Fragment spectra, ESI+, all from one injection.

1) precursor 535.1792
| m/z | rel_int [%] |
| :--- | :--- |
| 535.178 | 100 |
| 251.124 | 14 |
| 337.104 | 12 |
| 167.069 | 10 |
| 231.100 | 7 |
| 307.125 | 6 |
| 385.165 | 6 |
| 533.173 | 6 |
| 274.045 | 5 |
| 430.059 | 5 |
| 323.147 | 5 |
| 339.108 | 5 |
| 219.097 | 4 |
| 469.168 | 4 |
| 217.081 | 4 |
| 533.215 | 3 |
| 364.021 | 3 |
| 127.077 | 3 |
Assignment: Ion formula probably C26H31O12+. Another ion of the same compound would help confirm this. Confidence 0.50. Elutes at 139 s.
Peak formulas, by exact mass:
- m/z 469.168 C22H29O11+ (C4H2O lost)
- m/z 339.108 C16H19O8+
- m/z 337.104 C20H17O5+
- m/z 323.147 C17H23O6+
- m/z 251.124 C14H19O4+
- m/z 231.100 C14H15O3+
- m/z 167.069 C9H11O3+

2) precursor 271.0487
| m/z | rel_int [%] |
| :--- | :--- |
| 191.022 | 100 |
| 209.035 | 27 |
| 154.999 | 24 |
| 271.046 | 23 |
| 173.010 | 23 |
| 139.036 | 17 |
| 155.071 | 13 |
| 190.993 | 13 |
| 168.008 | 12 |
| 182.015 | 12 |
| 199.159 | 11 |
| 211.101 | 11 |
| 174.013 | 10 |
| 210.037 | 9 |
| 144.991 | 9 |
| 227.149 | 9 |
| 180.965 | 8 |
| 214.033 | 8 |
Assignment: Tentative formulas, best first: C9H11N4O4S+, score 0.20. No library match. Elutes at 30 s.

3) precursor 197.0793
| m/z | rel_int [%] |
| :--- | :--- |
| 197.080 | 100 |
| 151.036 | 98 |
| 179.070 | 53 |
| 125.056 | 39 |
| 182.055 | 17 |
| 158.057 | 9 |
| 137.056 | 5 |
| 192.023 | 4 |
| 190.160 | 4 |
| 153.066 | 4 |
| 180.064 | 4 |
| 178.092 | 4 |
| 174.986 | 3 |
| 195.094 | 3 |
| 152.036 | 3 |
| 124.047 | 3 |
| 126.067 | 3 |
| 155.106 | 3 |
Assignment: Composition C10H13O4+; not identified further. This scan alone may not settle the call. Elutes at 135 s.

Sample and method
Organism or sample type: Homo sapiens
Instrument: maXis
Sample metadata: material: skin; clinical group: healthy
Title: DrugMetabolism
Tags: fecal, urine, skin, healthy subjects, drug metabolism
